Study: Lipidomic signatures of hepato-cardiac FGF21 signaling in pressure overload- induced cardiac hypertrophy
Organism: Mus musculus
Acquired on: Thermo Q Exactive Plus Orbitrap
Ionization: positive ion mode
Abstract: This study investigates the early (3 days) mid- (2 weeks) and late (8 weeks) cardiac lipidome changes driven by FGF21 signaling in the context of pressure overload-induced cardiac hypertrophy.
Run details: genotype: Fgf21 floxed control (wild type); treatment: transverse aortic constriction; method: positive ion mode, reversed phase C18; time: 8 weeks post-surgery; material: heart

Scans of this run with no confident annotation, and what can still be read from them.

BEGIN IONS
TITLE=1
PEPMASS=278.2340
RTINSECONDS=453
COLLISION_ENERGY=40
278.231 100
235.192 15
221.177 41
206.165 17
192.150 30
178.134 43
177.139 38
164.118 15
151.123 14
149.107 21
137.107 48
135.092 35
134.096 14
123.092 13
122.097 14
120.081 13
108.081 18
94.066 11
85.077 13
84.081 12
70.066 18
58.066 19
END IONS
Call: Small ions: 123.092 C7H11N2+, 85.077 C4H9N2+, 70.066 C4H8N+, 58.066 C3H8N+. Often a marker: 70.066 (proline immonium); isomers are possible. No formula scored well. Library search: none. The spectrum may be mixed.

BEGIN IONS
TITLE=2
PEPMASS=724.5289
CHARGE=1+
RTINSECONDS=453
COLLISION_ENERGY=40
364.261 39
361.274 100
269.226 7
266.284 14
203.179 10
133.101 9 C10H13+
131.086 8 C10H11+
129.055 7 C6H9O3+
121.101 8 C9H13+
119.086 16 C9H11+
117.070 7 C9H9+
107.086 10 C8H11+
105.070 19 C8H9+
97.065 7 C6H9O+
95.086 19 C7H11+
93.071 22 C7H9+
91.055 34 C7H7+
81.071 26 C6H9+
79.055 27 C6H7+
69.071 11 C5H9+
67.055 31 C5H7+
55.055 11 C4H7+
END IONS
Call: Composition C41H75NO7P+; not identified further. Likely class: Glycerophospholipids. (p = 1.00)

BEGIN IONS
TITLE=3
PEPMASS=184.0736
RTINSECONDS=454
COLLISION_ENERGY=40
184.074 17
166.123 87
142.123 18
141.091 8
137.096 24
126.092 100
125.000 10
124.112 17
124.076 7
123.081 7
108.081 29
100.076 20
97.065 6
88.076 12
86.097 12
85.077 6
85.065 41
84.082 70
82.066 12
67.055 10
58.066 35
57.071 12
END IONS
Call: Composition C5H15NO4P+; not identified further. A better scan would help confirm this. The spectrum may be mixed.

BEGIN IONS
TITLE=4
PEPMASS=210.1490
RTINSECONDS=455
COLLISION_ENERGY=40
210.148 14 C12H20NO2+ precursor
193.170 6
167.154 11
153.139 100
150.092 24 C9H12NO+
141.139 6
139.123 7
138.128 40 C9H16N+
126.092 7 C7H12NO+
125.108 6
122.097 6
110.097 6 C7H12N+
108.081 6 C7H10N+
98.097 18 C6H12N+
96.081 37 C6H10N+
84.082 28 C5H10N+
81.058 6
72.082 6 C4H10N+
70.066 9 C4H8N+
58.066 44 C3H8N+
56.050 21 C3H6N+
55.055 9 C4H7+
END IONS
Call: Tentative composition C12H20NO2+. This spectrum alone may not be enough to confirm it. (p = 0.77) The spectrum may be mixed.

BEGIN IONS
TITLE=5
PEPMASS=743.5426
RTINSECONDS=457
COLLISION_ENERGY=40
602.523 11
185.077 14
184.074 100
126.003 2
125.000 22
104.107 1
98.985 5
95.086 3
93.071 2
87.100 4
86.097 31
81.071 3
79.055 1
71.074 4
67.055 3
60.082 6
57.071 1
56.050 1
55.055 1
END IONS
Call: Composition C41H77NO8P+; not identified further. The selected precursor is its M+1 isotope peak. (p = 0.98) The spectrum may be mixed.

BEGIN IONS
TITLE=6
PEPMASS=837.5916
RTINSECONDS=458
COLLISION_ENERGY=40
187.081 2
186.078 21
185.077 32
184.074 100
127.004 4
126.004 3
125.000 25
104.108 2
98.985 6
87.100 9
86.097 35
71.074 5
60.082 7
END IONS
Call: Small ions: 86.097 C5H12N+, 60.082 C3H10N+. No formula scored well. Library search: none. The spectrum may be mixed.

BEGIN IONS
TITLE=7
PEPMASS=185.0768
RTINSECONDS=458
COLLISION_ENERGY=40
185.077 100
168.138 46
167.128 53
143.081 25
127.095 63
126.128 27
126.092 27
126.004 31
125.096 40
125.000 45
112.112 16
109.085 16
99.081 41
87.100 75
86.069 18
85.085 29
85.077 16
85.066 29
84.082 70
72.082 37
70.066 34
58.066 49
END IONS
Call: Composition C5H15NO4P+; not identified further. The selected precursor is its M+1 isotope peak. The spectrum may be mixed.

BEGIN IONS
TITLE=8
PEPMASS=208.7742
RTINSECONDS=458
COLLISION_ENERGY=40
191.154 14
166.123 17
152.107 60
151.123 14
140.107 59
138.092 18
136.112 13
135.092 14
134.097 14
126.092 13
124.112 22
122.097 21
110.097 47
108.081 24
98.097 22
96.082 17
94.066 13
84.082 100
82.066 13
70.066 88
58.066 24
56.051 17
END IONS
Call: No formula scored well. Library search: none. The spectrum may be mixed.

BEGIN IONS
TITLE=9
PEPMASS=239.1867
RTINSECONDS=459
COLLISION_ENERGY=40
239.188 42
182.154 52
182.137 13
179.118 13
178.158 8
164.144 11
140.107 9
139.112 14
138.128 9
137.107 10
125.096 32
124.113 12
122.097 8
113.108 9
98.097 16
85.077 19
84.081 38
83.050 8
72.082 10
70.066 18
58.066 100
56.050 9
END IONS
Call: Small ions: 140.107 C8H14NO+, 138.128 C9H16N+, 124.113 C8H14N+, 113.108 C6H13N2+, 98.097 C6H12N+, 85.077 C4H9N2+, 84.081 C5H10N+, 72.082 C4H10N+, 70.066 C4H8N+, 56.050 C3H6N+. Often a marker: 84.081 (lysine or pipecolate immonium), 70.066 (proline immonium); isomers are possible. No formula scored well. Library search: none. The spectrum may be mixed.

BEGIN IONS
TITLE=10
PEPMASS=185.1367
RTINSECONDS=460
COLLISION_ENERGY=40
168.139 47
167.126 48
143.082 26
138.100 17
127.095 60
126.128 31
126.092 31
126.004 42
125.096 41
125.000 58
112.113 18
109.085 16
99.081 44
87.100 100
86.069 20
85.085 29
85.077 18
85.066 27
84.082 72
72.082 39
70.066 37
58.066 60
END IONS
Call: Composition C10H18NO2+; not identified further. The selected precursor is its M+1 isotope peak. The spectrum may be mixed.

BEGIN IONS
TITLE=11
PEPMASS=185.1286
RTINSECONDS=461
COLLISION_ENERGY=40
185.130 98 C9H17N2O2+ precursor
168.138 46
167.128 58
143.082 26 C6H11N2O2+
138.100 18
127.095 61
126.128 30 C8H16N+
126.092 33 C7H12NO+
126.004 35
125.097 47 C8H13O+
125.000 60
112.112 22 C7H14N+
99.081 49 C6H11O+
98.985 18
87.100 100
85.085 27
85.077 18 C4H9N2+
85.066 36 C5H9O+
84.082 65 C5H10N+
72.082 45 C4H10N+
70.066 39 C4H8N+
58.066 58 C3H8N+
END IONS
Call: Tentative composition C9H17N2O2+. Another ion of the same compound would help confirm this. (p = 0.89) The spectrum may be mixed.

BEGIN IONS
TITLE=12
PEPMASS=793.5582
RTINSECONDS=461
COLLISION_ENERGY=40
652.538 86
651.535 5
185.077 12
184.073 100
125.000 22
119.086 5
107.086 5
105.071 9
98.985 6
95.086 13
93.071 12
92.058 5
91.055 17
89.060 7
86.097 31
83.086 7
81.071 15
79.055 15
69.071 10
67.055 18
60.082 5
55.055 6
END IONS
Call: Composition C45H79NO8P+; not identified further. Likely class: Glycerophospholipids. The selected precursor is its M+1 isotope peak. (p = 0.97)

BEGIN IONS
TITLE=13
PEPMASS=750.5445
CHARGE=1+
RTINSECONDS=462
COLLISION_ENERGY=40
387.289 100
364.261 25
361.273 5
279.268 5
266.284 11
133.101 6 C10H13+
131.086 8 C10H11+
121.102 6 C9H13+
119.086 10 C9H11+
117.070 7 C9H9+
109.102 5 C8H13+
107.086 8 C8H11+
105.070 14 C8H9+
95.086 16 C7H11+
93.071 19 C7H9+
91.055 30 C7H7+
81.071 23 C6H9+
79.055 25 C6H7+
69.071 8 C5H9+
67.055 32 C5H7+
57.034 5 C3H5O+
55.055 10 C4H7+
END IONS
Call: Composition C43H77NO7P+; not identified further. Likely class: Glycerophospholipids. (p = 0.96)

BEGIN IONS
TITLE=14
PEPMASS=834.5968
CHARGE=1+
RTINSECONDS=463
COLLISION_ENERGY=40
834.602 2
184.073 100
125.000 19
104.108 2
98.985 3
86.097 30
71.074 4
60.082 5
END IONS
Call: Small ions: 86.097 C5H12N+, 60.082 C3H10N+. No formula scored well. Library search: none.

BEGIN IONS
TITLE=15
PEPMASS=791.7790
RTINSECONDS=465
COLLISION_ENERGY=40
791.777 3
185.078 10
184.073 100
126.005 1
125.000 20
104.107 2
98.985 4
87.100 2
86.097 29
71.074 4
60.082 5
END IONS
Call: Small ions: 86.097 C5H12N+, 60.082 C3H10N+. No formula scored well. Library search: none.

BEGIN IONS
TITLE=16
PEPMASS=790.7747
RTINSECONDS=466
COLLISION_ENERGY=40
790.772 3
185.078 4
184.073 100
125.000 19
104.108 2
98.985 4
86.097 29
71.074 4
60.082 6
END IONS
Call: Small ions: 86.097 C5H12N+, 60.082 C3H10N+. No formula scored well. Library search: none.

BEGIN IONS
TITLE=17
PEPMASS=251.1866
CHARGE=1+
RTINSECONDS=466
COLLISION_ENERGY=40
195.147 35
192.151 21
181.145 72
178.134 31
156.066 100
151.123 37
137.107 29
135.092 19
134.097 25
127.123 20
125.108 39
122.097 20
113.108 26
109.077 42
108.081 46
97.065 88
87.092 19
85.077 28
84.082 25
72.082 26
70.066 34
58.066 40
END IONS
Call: Small ions: 127.123 C7H15N2+, 125.108 C7H13N2+, 113.108 C6H13N2+, 109.077 C6H9N2+, 108.081 C7H10N+, 87.092 C4H11N2+, 85.077 C4H9N2+, 84.082 C5H10N+, 72.082 C4H10N+, 70.066 C4H8N+, 58.066 C3H8N+. Often a marker: 84.082 (lysine or pipecolate immonium), 70.066 (proline immonium); isomers are possible. No formula scored well. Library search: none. The spectrum may be mixed.

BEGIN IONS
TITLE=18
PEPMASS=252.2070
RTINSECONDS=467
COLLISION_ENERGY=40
195.150 28 C11H19N2O+
192.150 21 C11H18N3+
181.145 64
178.134 29
156.066 100
151.123 38 C9H15N2+
149.107 19 C9H13N2+
139.063 20
137.107 26 C8H13N2+
135.092 21
134.097 25
125.108 35 C7H13N2+
113.108 22 C6H13N2+
109.077 33 C6H9N2+
108.081 43 C7H10N+
97.065 92 C6H9O+
85.077 23 C4H9N2+
84.082 24 C5H10N+
72.082 30 C4H10N+
70.066 34 C4H8N+
58.066 38 C3H8N+
56.051 19 C3H6N+
END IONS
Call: Tentative composition C14H26N3O+. Another ion of the same compound would help confirm this. (p = 0.59) The spectrum may be mixed.

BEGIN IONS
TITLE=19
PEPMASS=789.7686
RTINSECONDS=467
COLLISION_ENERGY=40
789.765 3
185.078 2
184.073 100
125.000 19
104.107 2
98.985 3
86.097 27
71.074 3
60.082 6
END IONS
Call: Small ions: 86.097 C5H12N+, 60.082 C3H10N+. No formula scored well. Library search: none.

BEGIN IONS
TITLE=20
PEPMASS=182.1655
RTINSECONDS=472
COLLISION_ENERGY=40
182.165 16 C10H20N3+ precursor
165.139 50 C10H17N2+
164.107 43
153.139 16 C9H17N2+
140.107 35
125.108 48 C7H13N2+
125.097 14
124.112 12 C8H14N+
124.076 19
122.097 14
113.108 11 C6H13N2+
110.097 100 C7H12N+
108.081 11 C7H10N+
98.097 10 C6H12N+
96.081 21 C6H10N+
84.081 17 C5H10N+
83.050 23
82.066 21 C5H8N+
73.077 11 C3H9N2+
70.066 35 C4H8N+
58.066 71 C3H8N+
56.050 18 C3H6N+
END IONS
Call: Likely formula C10H19N3 ([M+H]+, ion C10H20N3+). (p = 0.70) The spectrum may be mixed.

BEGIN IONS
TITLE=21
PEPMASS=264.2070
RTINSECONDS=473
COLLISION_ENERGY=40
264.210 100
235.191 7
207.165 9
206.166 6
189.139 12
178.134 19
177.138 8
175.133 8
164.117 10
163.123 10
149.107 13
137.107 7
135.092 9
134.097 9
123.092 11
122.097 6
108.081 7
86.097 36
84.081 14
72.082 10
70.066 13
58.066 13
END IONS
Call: Small ions: 123.092 C7H11N2+, 108.081 C7H10N+, 86.097 C5H12N+, 84.081 C5H10N+, 72.082 C4H10N+, 70.066 C4H8N+, 58.066 C3H8N+. Often a marker: 86.097 (leucine or isoleucine immonium), 84.081 (lysine or pipecolate immonium), 70.066 (proline immonium); isomers are possible. No formula scored well. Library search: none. The spectrum may be mixed.

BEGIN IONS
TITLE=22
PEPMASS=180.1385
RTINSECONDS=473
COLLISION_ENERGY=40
180.138 100 C11H18NO+ precursor
165.098 15
163.123 27
151.123 72
138.102 17
138.092 79 C8H12NO+
137.107 51
134.097 25
123.092 71
122.097 59
120.081 67
111.092 28
110.097 29 C7H12N+
108.081 30 C7H10N+
96.081 28 C6H10N+
95.061 15
94.066 40 C6H8N+
84.081 35 C5H10N+
82.066 19 C5H8N+
70.066 76 C4H8N+
58.066 22 C3H8N+
56.050 16 C3H6N+
END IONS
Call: Tentative composition C11H18NO+. (p = 0.52) The spectrum may be mixed.
